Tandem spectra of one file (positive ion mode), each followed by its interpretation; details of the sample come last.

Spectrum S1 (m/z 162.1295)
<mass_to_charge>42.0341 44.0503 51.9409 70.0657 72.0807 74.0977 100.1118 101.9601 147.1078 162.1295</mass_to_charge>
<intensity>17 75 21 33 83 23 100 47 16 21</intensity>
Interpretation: Fragments with one fitting formula: 100.1118 C6H14N+, 72.0807 C4H10N+, 70.0657 C4H8N+, 42.0341 C2H4N+. No formula scored well. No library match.

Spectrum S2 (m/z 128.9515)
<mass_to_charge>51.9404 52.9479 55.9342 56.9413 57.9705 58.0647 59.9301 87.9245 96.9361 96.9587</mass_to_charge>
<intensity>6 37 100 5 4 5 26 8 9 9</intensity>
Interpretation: Likely inorganic or metal-containing ion.

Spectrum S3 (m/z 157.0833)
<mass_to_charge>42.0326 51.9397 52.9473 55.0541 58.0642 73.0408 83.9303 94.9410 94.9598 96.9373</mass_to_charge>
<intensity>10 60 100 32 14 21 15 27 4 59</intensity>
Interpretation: Likely inorganic or metal-containing ion.

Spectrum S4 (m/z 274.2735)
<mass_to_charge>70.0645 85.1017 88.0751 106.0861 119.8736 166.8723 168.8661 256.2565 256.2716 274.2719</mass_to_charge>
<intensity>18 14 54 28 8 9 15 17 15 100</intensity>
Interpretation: [M+H]+ of C16H35NO2; a weak lead is Lauryldiethanolamine, CCCCCCCCCCCCN(CCO)CCO or something close to it.
Peak assignments: m/z 274.2719 C16H36NO2+ precursor; m/z 106.0861 C4H12NO2+; m/z 88.0751 C4H10NO+; m/z 85.1017 C6H13+; m/z 70.0645 C4H8N+
Structure candidates, most likely first: 0.34 Lauryldiethanolamine, CCCCCCCCCCCCN(CCO)CCO as [M+H]+; 0.29 Palmitic acid, CCCCCCCCCCCCCCCC(=O)O as [M+NH4]+; 0.37 none of these

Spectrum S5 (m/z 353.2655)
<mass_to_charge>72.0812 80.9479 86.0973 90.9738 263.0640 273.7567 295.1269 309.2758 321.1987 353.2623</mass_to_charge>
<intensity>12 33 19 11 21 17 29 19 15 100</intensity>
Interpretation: Mass differences fit CO2 to 309.2758. Fragments with one fitting formula: 72.0812 C4H10N+. No formula scored well. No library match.

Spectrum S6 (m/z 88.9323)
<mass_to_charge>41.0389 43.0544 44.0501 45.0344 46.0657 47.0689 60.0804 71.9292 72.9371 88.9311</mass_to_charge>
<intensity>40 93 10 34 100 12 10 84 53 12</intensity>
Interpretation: Reads as iron adduct ion (FeHO2+).

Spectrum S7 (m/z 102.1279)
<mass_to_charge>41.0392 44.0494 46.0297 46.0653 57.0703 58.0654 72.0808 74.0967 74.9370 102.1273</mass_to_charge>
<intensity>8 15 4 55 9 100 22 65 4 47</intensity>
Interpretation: Likely Triethylamine, CCN(CC)CC (C6H15N, [M+H]+). Class: Organonitrogen compounds.
Peak assignments: m/z 102.1273 C6H16N+ precursor; m/z 74.0967 C4H12N+ (loss of C2H4); m/z 72.0808 C4H10N+ (loss of C2H6); m/z 58.0654 C3H8N+ (loss of C3H8); m/z 57.0703 C4H9+ (loss of C2H7N); m/z 46.0653 C2H8N+ (loss of C4H8); m/z 44.0494 C2H6N+ (loss of C4H10); m/z 41.0392 C3H5+ (loss of C3H11N)
Structure candidates for C6H15N [M+H]+, most likely first: 0.80 Triethylamine, CCN(CC)CC; 0.20 none of these

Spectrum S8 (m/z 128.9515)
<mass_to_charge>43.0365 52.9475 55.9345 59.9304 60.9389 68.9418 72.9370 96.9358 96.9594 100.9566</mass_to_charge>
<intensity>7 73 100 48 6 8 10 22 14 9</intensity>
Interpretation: Likely inorganic or metal-containing ion.

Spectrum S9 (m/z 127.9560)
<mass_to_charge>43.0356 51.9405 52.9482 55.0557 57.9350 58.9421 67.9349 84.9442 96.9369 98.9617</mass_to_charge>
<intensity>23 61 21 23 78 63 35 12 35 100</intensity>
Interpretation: Likely inorganic or metal-containing ion.

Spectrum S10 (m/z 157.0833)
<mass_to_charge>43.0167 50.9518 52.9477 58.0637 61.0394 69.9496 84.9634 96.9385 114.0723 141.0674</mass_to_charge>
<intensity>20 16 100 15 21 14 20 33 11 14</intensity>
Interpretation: Likely inorganic or metal-containing ion. A better scan would help confirm this.

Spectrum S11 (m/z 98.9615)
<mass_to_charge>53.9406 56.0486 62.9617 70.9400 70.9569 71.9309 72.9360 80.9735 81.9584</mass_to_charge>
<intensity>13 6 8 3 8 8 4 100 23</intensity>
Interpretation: Likely inorganic or metal-containing ion.

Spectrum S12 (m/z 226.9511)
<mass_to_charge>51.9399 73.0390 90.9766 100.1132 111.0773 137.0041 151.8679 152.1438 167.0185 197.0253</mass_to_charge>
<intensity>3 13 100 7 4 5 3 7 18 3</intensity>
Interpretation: No formula scored well. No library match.

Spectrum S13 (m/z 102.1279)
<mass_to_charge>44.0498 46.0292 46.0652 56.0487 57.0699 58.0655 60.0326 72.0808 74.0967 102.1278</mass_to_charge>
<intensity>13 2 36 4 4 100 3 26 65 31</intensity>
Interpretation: Likely Triethylamine, CCN(CC)CC (C6H15N, [M+H]+). Class: Organonitrogen compounds.
Peak assignments: m/z 102.1278 C6H16N+ precursor; m/z 74.0967 C4H12N+ (loss of C2H4); m/z 72.0808 C4H10N+ (loss of C2H6); m/z 58.0655 C3H8N+ (loss of C3H8); m/z 57.0699 C4H9+ (loss of C2H7N); m/z 46.0652 C2H8N+ (loss of C4H8); m/z 44.0498 C2H6N+ (loss of C4H10)
Structure candidates for C6H15N [M+H]+, most likely first: 0.80 Triethylamine, CCN(CC)CC; 0.20 none of these

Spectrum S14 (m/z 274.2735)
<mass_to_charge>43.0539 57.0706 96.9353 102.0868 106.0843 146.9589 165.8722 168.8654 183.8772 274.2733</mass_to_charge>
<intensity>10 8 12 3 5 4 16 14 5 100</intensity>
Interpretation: Ion formula C16H36NO2+; adduct and structure open. A better scan would help confirm this.

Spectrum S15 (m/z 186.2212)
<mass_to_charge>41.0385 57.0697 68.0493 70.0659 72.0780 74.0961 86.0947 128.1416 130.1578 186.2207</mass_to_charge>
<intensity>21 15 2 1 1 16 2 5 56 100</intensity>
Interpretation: Best ion formula, uncertain: C12H28N+. The call may need more than this one scan.
Peak assignments: m/z 186.2207 C12H28N+ precursor; m/z 130.1578 C8H20N+ (loss of C4H8); m/z 74.0961 C4H12N+; m/z 57.0697 C4H9+; m/z 41.0385 C3H5+

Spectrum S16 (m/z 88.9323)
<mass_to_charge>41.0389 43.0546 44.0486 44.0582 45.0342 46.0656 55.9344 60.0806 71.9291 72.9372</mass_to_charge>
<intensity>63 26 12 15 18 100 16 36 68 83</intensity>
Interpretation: Reads as iron adduct ion (FeHO2+).

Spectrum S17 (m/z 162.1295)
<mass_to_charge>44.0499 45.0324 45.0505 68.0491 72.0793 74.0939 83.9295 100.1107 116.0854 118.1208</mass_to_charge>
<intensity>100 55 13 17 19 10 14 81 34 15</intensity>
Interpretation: Fragments with one fitting formula: 44.0499 C2H6N+. No formula scored well. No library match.

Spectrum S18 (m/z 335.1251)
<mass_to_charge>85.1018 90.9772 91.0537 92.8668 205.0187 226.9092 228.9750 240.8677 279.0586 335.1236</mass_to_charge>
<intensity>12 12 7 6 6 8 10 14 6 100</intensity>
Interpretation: Fragments with one fitting formula: 91.0537 C7H7+, 85.1018 C6H13+. No formula scored well. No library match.

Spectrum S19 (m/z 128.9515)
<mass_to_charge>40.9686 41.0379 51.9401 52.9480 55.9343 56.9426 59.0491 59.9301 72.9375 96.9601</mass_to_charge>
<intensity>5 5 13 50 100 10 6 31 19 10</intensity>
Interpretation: Likely inorganic or metal-containing ion.

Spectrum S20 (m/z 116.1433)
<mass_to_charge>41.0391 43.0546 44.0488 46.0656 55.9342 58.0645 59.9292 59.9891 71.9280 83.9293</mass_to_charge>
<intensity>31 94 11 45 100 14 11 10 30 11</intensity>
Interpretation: Ion C7H18N+, likely [M+H]+ of C7H17N; structure open. Class: Organonitrogen compounds.
Peak assignments: m/z 58.0645 C3H8N+ (loss of C4H10); m/z 46.0656 C2H8N+ (loss of C5H10); m/z 44.0488 C2H6N+ (loss of C5H12); m/z 43.0546 C3H7+ (loss of C4H11N); m/z 41.0391 C3H5+ (loss of C4H13N)
Structure candidates for C7H17N [M+H]+, most likely first: 0.10 N,N-dimethylpentan-1-amine, CCCCCN(C)C; 0.90 none of these

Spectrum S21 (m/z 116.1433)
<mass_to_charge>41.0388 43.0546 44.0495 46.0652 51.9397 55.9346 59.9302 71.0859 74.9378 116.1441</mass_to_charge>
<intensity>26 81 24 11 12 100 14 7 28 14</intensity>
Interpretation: Ion C7H18N+, likely [M+H]+ of C7H17N; structure open.

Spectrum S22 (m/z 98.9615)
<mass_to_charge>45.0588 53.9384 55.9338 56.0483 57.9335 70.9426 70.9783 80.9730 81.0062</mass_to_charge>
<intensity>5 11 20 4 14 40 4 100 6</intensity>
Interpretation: Likely inorganic or metal-containing ion.

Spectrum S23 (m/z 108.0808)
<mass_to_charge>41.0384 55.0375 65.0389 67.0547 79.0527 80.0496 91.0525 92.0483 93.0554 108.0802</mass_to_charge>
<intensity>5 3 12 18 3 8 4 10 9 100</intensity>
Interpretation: Best ion formula, uncertain: C7H10N+. The call may need more than this one scan.
Peak assignments: m/z 108.0802 C7H10N+ precursor; m/z 92.0483 C6H6N+ (loss of CH4); m/z 80.0496 C5H6N+ (loss of C2H4); m/z 67.0547 C5H7+ (loss of C2H3N); m/z 65.0389 C5H5+ (loss of C2H5N); m/z 41.0384 C3H5+ (loss of C4H5N)

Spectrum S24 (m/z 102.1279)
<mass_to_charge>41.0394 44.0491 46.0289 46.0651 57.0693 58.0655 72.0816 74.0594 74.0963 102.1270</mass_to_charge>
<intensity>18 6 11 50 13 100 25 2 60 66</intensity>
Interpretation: Likely Triethylamine, CCN(CC)CC (C6H15N, [M+H]+). Class: Organonitrogen compounds.
Peak assignments: m/z 102.1270 C6H16N+ precursor; m/z 74.0963 C4H12N+ (loss of C2H4); m/z 72.0816 C4H10N+ (loss of C2H6); m/z 58.0655 C3H8N+ (loss of C3H8); m/z 57.0693 C4H9+ (loss of C2H7N); m/z 46.0651 C2H8N+ (loss of C4H8); m/z 44.0491 C2H6N+ (loss of C4H10); m/z 41.0394 C3H5+ (loss of C3H11N)
Structure candidates for C6H15N [M+H]+, most likely first: 0.80 Triethylamine, CCN(CC)CC; 0.20 none of these

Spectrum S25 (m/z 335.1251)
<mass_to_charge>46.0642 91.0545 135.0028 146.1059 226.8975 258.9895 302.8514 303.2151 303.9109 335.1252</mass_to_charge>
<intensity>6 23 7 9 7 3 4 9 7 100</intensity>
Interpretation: Ion C19H20NaO4+, likely [M+Na]+ of C19H20O4; structure open.

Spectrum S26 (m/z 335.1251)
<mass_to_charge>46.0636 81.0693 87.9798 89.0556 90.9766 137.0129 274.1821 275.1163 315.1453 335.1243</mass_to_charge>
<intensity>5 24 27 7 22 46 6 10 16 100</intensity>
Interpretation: Fragments with one fitting formula: 81.0693 C6H9+. No formula scored well. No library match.

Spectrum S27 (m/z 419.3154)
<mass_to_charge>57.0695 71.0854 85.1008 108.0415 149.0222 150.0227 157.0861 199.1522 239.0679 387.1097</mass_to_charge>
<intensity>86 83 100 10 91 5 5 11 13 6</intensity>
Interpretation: Tentative formulas, best first: C26H43O4+, score 0.82. If right, neutral C26H42O4, [M+H]+. Under C26H43O4+: main product ions: 157.0861 C8H13O3+, 149.0222 C8H5O3+, 85.1008 C6H13+, 71.0854 C5H11+, 57.0695 C4H9+. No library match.

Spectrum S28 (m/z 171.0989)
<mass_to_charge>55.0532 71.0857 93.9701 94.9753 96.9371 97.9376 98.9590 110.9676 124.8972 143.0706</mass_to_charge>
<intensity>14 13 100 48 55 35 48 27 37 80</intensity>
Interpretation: Fragments with one fitting formula: 71.0857 C5H11+. No formula scored well. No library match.

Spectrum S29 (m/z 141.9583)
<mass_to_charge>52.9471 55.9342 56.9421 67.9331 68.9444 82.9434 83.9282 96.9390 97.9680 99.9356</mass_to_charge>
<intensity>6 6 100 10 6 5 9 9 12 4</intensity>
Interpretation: Likely inorganic or metal-containing ion.

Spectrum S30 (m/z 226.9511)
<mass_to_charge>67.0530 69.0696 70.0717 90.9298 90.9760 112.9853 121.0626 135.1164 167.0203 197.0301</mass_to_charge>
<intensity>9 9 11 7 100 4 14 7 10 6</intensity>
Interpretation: No formula scored well. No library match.

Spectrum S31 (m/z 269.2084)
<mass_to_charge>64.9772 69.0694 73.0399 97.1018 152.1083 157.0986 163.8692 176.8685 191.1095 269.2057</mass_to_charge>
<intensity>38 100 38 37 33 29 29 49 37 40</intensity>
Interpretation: Fragments with one fitting formula: 69.0694 C5H9+. No formula scored well. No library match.

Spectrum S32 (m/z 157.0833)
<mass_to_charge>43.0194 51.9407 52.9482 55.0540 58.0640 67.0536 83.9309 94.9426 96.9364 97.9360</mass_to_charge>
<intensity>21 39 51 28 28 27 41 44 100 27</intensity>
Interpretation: Likely inorganic or metal-containing ion.

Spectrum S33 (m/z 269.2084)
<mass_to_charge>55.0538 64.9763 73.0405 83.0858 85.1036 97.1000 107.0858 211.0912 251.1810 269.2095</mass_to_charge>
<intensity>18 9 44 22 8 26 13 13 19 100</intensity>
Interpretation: Fragments with one fitting formula: 55.0538 C4H7+. No formula scored well. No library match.

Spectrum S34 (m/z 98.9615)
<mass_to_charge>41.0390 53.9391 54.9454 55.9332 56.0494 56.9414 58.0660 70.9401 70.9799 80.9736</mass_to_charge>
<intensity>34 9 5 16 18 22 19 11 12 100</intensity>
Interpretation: No formula scored well. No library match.

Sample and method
Organism: Homo sapiens
MS platform: 6545 Q-TOF LC/MS
Title: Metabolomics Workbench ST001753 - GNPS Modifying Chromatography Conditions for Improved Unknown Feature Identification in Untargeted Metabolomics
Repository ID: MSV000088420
